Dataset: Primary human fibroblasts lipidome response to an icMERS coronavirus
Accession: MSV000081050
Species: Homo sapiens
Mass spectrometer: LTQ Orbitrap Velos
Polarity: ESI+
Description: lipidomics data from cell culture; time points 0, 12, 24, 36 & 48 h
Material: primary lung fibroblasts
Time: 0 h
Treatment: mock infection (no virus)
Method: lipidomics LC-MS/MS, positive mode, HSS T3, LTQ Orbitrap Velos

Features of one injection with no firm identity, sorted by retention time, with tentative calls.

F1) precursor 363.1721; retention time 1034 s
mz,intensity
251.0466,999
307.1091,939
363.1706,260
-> Likely formula C20H27O4P ([M+H]+, ion C20H28O4P+). Likely class: Organic phosphoric acids and derivatives. (p = 0.72).
Ranked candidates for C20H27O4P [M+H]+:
  bis(4-tert-butylphenyl) hydrogen phosphate, CC(C)(C)c1ccc(OP(=O)(O)Oc2ccc(C(C)(C)C)cc2)cc1 (0.28)
  bis(2-tert-butylphenyl) hydrogen phosphate, CC(C)(C)c1ccccc1OP(=O)(O)Oc1ccccc1C(C)(C)C (0.08)
  none of these (0.64)
Peak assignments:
  251.0466 = C12H12O4P+
  307.1091 = C16H20O4P+ loss of C4H8
  363.1706 = precursor

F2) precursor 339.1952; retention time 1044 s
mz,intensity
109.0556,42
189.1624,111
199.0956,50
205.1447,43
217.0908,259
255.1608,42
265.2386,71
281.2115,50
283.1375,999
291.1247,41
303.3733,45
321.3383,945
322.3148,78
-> Ion formula C22H27O3+; adduct and structure open. A better scan would help confirm this. Much of the strong signal is not assigned to this ion.

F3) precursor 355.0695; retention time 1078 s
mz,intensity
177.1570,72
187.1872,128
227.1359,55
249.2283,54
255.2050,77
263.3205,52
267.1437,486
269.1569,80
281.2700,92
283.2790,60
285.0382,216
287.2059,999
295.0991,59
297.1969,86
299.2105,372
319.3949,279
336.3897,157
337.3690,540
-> Likely siloxane background ion. A better scan would help confirm this. (p = 0.93)

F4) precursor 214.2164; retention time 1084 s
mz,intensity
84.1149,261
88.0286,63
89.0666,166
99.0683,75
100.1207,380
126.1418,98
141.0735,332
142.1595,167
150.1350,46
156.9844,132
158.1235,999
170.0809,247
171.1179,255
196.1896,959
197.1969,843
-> Small ions: 142.1595 C9H20N+.

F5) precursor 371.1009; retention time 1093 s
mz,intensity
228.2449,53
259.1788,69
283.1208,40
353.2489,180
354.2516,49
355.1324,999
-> Likely siloxane background ion. A better scan would help confirm this. (p = 0.93)

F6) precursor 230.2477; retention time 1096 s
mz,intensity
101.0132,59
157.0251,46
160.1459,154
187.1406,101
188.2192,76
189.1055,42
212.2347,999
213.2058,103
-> Ion formula probably C14H32NO+.

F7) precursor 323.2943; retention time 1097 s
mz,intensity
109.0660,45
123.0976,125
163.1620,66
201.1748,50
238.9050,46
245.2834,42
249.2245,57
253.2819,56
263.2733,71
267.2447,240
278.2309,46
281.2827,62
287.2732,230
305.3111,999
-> Ion formula probably C21H39O2+. A better scan would help confirm this. Much of the strong signal is not assigned to this ion.

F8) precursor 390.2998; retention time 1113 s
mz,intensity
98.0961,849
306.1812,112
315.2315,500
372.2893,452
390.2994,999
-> Ranked ion formulas (unconfirmed): C24H40NO3+ (score 0.92, explains 48%). The first would be C24H39NO3 as [M+H]+. Under C24H40NO3+: fragments: 372.2893 C24H38NO2+, 315.2315 C21H31O2+, 98.0961 C6H12N+. Mass differences fit H2O to 372.2893.
